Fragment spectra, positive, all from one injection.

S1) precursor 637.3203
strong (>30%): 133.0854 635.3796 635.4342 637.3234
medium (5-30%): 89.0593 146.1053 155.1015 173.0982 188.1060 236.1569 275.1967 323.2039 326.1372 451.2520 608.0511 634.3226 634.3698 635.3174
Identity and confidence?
Low-mass fragments fit 133.0854 C6H13O3+, 89.0593 C4H9O2+. Often a marker: 133.0854 (polyethylene glycol unit), 89.0593 (polyethylene glycol unit); isomers are possible. Observed at 5.2 min.

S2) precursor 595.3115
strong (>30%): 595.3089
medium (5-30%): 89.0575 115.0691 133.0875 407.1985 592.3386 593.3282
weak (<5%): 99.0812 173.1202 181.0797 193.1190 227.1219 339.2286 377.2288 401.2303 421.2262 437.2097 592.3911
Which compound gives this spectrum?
Best ion formula, uncertain: C30H44N4NaO7+. This ion alone may not settle the call. Observed at 5.2 min.
Peak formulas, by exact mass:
- 99.0812 = C6H11O+
- 173.1202 = C12H15N+•
- 193.1190 = C10H18NaO2+
- 339.2286 = C21H32NaO2+
- 421.2262 = C29H29N2O+
- 595.3089 = C30H44N4NaO7+ precursor

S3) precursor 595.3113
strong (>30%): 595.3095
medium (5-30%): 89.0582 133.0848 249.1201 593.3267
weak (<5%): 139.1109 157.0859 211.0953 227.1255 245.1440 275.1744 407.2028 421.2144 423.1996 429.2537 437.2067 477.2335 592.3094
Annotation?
Best ion formula, uncertain: C30H44N4NaO7+. This ion alone may not settle the call. Observed at 5.2 min.
Peak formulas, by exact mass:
- 139.1109 = C9H15O+
- 157.0859 = C8H13O3+
- 249.1201 = C11H18N2NaO3+
- 275.1744 = C16H23N2O2+
- 423.1996 = C21H28N4NaO4+
- 429.2537 = C28H33N2O2+
- 595.3095 = C30H44N4NaO7+ precursor

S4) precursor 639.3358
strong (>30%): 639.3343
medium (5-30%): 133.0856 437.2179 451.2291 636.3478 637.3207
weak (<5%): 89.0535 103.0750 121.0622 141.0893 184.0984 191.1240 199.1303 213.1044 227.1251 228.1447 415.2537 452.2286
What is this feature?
Best ion formula, uncertain: C31H52NaO12+. A better scan would help confirm this. Observed at 5.3 min.

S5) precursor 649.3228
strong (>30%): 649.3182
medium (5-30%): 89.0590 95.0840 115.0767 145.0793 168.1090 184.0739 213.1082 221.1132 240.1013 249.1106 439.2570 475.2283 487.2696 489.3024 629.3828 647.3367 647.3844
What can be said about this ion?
Neutral losses: C6H10O5 to 487.2696. Low-mass fragments fit 89.0590 C4H9O2+. Often a marker: 89.0590 (polyethylene glycol unit); isomers are possible. Observed at 5.3 min.

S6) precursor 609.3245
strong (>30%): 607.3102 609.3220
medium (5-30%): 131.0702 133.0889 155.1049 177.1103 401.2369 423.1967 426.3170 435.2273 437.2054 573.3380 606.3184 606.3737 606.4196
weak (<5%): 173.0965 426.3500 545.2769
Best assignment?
Best ion formula, uncertain: C30H50NaO11+. This ion alone may not settle the call. Observed at 5.3 min.

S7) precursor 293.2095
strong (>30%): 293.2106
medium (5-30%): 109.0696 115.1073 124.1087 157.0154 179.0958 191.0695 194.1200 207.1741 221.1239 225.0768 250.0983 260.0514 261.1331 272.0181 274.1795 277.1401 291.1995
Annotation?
Best ion formula, uncertain: C18H29O3+. A better scan would help confirm this. Observed at 5.3 min.

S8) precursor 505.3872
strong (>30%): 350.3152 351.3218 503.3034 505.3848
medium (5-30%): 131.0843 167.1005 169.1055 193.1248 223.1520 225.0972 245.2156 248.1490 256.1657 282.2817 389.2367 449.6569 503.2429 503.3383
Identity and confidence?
Best ion formula, uncertain: C31H53O5+. A better scan would help confirm this. Observed at 5.3 min.

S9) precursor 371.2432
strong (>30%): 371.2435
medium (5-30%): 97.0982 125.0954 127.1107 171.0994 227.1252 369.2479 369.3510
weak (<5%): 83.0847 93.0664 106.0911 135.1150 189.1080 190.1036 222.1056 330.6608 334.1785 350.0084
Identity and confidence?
Best ion formula, uncertain: C20H35O6+. A better scan would help confirm this. Observed at 5.4 min.

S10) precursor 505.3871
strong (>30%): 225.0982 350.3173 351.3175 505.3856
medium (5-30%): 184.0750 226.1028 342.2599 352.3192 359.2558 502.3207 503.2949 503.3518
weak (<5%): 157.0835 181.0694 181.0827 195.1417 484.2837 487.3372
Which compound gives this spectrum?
Best ion formula, uncertain: C31H53O5+. A better scan would help confirm this. Observed at 5.4 min.
Peak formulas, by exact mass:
- 359.2558 = C23H35O3+
- 505.3856 = C31H53O5+ precursor

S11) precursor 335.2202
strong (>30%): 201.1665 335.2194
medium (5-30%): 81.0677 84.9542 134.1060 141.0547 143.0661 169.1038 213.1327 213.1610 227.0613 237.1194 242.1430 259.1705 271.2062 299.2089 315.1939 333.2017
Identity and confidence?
Composition C20H31O4+; not identified further. A better scan would help confirm this. Some main peaks are unassigned, so the spectrum may be mixed. Observed at 5.4 min.

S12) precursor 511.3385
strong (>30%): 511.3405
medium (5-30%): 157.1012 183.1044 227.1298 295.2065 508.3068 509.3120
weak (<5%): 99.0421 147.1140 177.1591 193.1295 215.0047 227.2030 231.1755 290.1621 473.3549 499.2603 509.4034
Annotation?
Best ion formula, uncertain: C30H48NaO5+. A better scan would help confirm this. Observed at 5.4 min.

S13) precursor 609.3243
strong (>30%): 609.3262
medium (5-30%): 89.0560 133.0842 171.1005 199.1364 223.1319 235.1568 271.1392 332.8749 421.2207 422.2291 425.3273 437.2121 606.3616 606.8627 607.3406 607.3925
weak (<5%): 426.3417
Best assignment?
Best ion formula, uncertain: C30H50NaO11+. Observed at 5.4 min.

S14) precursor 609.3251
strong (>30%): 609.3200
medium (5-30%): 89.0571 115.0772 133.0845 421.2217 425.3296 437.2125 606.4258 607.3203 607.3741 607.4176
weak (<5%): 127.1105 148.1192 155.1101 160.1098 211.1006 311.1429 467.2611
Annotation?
Best ion formula, uncertain: C30H50NaO11+. This ion alone may not settle the call. Observed at 5.4 min.

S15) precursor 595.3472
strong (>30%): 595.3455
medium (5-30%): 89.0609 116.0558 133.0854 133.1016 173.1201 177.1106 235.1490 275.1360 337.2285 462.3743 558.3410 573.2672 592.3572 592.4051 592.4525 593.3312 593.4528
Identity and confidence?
Low-mass fragments fit 133.1016 C10H13+, 133.0854 C6H13O3+. Often a marker: 133.0854 (polyethylene glycol unit); isomers are possible. Observed at 5.4 min.

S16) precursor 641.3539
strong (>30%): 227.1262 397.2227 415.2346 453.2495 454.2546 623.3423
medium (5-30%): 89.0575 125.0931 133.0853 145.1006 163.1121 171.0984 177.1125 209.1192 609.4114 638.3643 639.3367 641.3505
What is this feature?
Best ion formula, uncertain: C33H53O12+. This ion alone may not settle the call. Observed at 5.4 min.
Peak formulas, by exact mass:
- 133.0853 = C6H13O3+
- 145.1006 = C11H13+
- 163.1121 = C11H15O+
- 177.1125 = C8H17O4+
- 227.1262 = C12H19O4+
- 397.2227 = C21H33O7+
- 623.3423 = C33H51O11+ (loss of H2O)
- 641.3505 = C33H53O12+ precursor

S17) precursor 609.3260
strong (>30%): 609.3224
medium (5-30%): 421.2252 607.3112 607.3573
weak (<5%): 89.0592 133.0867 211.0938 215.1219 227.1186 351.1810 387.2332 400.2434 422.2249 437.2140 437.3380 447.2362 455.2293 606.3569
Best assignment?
Best ion formula, uncertain: C30H50NaO11+. This ion alone may not settle the call. Observed at 5.4 min.

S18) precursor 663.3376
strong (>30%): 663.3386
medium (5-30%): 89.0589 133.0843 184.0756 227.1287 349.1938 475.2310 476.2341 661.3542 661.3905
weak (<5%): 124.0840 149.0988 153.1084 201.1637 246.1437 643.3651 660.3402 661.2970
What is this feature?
Low-mass fragments fit 89.0589 C4H9O2+. Often a marker: 89.0589 (polyethylene glycol unit); isomers are possible. Observed at 5.4 min.

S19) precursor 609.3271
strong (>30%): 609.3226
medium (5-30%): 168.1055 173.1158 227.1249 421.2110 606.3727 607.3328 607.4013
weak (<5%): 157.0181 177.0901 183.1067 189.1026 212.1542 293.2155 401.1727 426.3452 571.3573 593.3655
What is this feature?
Best ion formula, uncertain: C30H50NaO11+. This ion alone may not settle the call. Observed at 5.4 min.

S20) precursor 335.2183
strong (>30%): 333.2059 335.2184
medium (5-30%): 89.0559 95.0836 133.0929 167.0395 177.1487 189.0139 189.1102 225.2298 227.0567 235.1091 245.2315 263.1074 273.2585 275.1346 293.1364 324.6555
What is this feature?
Best ion formula, uncertain: C18H32NaO4+. A better scan would help confirm this. Observed at 5.4 min.

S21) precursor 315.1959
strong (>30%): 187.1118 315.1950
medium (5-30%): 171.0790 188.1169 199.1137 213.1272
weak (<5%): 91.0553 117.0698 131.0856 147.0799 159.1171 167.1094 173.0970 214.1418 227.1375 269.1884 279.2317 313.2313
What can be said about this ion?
[M+H]+ of C20H26O3; a weak lead is CC(C)c1ccc2c(c1)C(=O)CC1C(C)(C(=O)O)CCCC21C or something close to it. A better scan would help confirm this. Observed at 5.5 min.
Chance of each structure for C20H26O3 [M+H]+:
- CC(C)c1ccc2c(c1)C(=O)CC1C(C)(C(=O)O)CCCC21C (39%)
- CCc1c(C)ccc2c1C(=O)CC1C(C)(C(=O)O)CCCC21C (3%)
- none of these (58%)
Peak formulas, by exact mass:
- 187.1118 = C13H15O+
- 213.1272 = C15H17O+
- 269.1884 = C19H25O+ (loss of CH2O2)
- 315.1950 = C20H27O3+ precursor

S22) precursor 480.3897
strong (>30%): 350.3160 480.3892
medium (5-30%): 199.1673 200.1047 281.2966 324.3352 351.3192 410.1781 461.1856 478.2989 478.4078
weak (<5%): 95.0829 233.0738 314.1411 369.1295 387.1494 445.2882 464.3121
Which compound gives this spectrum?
Not annotated. Observed at 5.5 min.

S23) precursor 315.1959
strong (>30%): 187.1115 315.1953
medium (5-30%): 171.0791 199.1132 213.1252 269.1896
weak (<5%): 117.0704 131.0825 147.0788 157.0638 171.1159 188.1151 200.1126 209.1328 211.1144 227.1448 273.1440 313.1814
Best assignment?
[M+H]+ of C20H26O3; probably CC(C)c1ccc2c(c1)C(=O)CC1C(C)(C(=O)O)CCCC21C or a near isomer. A better scan would help confirm this. Observed at 5.5 min.
Chance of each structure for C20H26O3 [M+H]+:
- CC(C)c1ccc2c(c1)C(=O)CC1C(C)(C(=O)O)CCCC21C (38%)
- CCc1c(C)ccc2c1C(=O)CC1C(C)(C(=O)O)CCCC21C (3%)
- none of these (59%)
Peak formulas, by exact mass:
- 117.0704 = C9H9+
- 157.0638 = C11H9O+
- 171.0791 = C12H11O+
- 171.1159 = C13H15+
- 187.1115 = C13H15O+
- 209.1328 = C16H17+
- 269.1896 = C19H25O+ (loss of CH2O2)
- 315.1953 = C20H27O3+ precursor

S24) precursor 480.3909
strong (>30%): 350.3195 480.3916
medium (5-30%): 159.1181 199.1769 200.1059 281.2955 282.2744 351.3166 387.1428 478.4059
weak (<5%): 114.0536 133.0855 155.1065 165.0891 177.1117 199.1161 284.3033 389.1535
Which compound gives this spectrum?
Low-mass fragments fit 155.1065 C9H15O2+, 133.0855 C6H13O3+. Observed at 5.5 min.

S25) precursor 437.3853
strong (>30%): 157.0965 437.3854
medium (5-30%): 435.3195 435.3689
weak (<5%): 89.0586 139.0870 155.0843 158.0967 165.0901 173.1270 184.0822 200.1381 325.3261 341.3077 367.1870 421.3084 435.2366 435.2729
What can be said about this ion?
Low-mass fragments fit 158.0967 C11H12N+, 139.0870 C7H11N2O+. Observed at 5.5 min.
